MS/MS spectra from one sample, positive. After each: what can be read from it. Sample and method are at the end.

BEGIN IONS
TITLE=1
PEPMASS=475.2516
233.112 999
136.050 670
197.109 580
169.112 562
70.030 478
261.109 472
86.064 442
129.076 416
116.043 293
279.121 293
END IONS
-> Fragments with one fitting formula: 136.050 C6H6N3O+. Retention time: 2.6 min.

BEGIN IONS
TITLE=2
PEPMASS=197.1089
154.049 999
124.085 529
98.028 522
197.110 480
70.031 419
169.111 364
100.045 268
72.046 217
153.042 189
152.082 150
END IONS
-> Not annotated. Retention time: 4.3 min.

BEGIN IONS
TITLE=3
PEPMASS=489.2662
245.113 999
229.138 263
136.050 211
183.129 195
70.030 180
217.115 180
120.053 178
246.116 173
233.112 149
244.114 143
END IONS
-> Fragments with one fitting formula: 136.050 C6H6N3O+. Retention time: 2.8 min.

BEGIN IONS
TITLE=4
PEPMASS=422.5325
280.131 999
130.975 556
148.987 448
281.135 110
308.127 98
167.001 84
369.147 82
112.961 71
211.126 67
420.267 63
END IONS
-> Likely inorganic or metal-containing ion. A better scan would help confirm this. Confidence 0.78. Retention time: 4.5 min.

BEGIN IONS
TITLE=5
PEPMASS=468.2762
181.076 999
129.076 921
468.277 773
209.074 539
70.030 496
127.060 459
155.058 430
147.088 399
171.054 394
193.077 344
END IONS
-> Unknown. Retention time: 2.2 min.

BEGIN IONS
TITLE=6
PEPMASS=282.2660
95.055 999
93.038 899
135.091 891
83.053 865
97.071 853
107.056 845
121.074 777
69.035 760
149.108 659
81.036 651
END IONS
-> No confident match or formula. Retention time: 6.0 min.

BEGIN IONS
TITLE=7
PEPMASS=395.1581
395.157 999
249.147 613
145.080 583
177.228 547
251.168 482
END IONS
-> Ion formula probably C20H24N2NaO5+. Retention time: 5.7 min.

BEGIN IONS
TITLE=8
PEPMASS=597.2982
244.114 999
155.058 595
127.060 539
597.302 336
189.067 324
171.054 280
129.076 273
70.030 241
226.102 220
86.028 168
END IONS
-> No annotation. Retention time: 2.4 min.

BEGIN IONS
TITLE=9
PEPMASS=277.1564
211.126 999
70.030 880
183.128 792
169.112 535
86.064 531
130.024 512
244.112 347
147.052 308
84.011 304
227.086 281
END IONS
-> Not annotated. Retention time: 2.6 min.

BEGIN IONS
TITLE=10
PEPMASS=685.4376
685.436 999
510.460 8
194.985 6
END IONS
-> Ion formula probably C37H67O7P2+. A better scan would help confirm this. Retention time: 7.2 min.

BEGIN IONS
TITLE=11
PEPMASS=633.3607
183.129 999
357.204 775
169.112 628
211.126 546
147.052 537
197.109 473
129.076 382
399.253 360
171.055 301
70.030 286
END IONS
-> Unassigned. Retention time: 2.8 min.

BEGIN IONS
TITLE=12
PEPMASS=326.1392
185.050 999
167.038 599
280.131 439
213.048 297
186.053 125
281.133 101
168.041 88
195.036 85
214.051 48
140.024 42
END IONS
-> Ion formula probably C19H20NO4+. Some main peaks are unassigned, so the spectrum may be mixed. Retention time: 4.6 min.

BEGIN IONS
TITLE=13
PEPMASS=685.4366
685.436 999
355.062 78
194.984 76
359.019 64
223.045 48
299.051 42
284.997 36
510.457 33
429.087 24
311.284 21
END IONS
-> The ion is C42H63NaO4P+. This ion alone may not settle the call. Retention time: 6.9 min.

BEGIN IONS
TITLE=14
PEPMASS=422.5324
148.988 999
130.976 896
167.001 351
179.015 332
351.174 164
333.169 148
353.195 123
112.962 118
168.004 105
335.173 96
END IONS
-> Likely inorganic or metal-containing ion. A better scan would help confirm this. Confidence 0.78. Retention time: 5.1 min.

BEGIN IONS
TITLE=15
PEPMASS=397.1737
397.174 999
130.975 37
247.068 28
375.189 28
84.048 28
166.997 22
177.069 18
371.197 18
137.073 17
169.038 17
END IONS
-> Ion formula probably C20H26N2NaO5+. A better scan would help confirm this. Retention time: 4.6 min.

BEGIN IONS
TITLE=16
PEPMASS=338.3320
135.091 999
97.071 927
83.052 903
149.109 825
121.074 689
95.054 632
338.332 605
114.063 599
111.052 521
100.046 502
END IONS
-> No annotation. Retention time: 6.8 min.

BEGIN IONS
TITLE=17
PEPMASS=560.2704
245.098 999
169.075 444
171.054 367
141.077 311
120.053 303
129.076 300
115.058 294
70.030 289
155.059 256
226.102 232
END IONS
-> Fragments with one fitting formula: 141.077 C5H9N4O+. Retention time: 2.7 min.

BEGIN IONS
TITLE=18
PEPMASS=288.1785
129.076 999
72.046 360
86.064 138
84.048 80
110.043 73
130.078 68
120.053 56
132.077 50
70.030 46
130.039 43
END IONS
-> Reads as magnesium adduct ion (MgC13H28O5+). Confidence 0.64. Retention time: 2.4 min.

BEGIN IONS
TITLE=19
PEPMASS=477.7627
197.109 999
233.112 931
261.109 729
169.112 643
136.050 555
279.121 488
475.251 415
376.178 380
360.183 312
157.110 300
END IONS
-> Fragments with one fitting formula: 136.050 C6H6N3O+. Retention time: 2.6 min.

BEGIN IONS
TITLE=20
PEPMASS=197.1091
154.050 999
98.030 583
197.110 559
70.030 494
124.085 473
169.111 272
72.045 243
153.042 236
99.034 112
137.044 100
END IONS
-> No annotation. Retention time: 4.9 min.

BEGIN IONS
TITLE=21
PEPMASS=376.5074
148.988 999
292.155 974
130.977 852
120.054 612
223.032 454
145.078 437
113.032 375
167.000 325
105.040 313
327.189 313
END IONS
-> Likely inorganic or metal-containing ion. A better scan would help confirm this. Confidence 0.78. Retention time: 4.3 min.

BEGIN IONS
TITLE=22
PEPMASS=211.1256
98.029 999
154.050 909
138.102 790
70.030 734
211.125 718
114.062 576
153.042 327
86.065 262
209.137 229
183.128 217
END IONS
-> No confident match or formula. Retention time: 4.7 min.

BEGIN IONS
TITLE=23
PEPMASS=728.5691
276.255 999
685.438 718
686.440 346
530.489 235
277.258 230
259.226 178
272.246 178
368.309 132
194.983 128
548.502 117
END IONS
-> Ion formula probably C41H78NO9+. Some main peaks are unassigned, so the spectrum may be mixed. Retention time: 7.0 min.

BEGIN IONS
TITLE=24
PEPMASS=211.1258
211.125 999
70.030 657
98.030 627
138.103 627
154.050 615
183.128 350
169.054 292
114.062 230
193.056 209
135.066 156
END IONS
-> Unassigned. Retention time: 4.0 min.

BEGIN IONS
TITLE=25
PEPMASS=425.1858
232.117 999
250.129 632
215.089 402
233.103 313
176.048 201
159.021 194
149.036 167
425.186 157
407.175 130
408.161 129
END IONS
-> Precursor loses H2O to 407.175. Retention time: 3.2 min.

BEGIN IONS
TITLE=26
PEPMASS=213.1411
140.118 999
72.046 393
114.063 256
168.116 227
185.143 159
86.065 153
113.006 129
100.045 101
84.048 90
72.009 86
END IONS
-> No annotation. Retention time: 3.0 min.

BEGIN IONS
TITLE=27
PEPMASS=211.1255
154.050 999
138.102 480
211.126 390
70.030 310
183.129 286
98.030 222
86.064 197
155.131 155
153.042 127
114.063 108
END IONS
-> No confident match or formula. Retention time: 2.6 min.

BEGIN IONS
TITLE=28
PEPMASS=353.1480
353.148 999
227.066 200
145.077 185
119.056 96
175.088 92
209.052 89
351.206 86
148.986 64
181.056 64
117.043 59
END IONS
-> Ion formula probably C18H22N2NaO4+. A better scan would help confirm this. Retention time: 4.2 min.

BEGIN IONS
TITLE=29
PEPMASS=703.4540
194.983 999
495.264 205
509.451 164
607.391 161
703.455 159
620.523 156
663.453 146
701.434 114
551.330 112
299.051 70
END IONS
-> Ion formula probably C35H69NaO10P+. Retention time: 7.4 min.

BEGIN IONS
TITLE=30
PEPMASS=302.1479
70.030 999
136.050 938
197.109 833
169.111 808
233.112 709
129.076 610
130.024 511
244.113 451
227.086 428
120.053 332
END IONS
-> Fragments with one fitting formula: 136.050 C6H6N3O+. Retention time: 2.5 min.

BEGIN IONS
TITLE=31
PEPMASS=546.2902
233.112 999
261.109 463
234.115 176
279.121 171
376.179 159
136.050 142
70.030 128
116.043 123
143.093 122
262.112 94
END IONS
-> Fragments with one fitting formula: 136.050 C6H6N3O+. Retention time: 2.7 min.

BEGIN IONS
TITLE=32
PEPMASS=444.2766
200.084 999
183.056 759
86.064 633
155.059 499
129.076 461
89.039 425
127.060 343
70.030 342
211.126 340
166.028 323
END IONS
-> Unknown. Retention time: 2.7 min.

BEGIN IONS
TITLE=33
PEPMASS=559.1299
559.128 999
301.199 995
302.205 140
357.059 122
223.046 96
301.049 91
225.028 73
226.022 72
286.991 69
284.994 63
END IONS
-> Ion formula probably C26H25ClN6NaO3S+. A better scan would help confirm this. Retention time: 6.2 min.

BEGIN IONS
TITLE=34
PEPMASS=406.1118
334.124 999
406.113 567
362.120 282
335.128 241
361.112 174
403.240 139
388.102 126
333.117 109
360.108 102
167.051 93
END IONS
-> Precursor loses CO2 to 362.120. Retention time: 4.3 min.

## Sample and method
Study organism: Skin microbe isolates
Mass spectrometer: impact HD
Preparation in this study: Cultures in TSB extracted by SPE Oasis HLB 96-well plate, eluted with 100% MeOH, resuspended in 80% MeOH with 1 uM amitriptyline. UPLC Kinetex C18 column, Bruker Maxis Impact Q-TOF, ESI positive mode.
Setting: human skin isolate
Material: culture extract of skin isolate
Medium: TSB
Extract: SPE HLB, 100% MeOH elution
Data set: Human Skin Microbiome Isolates
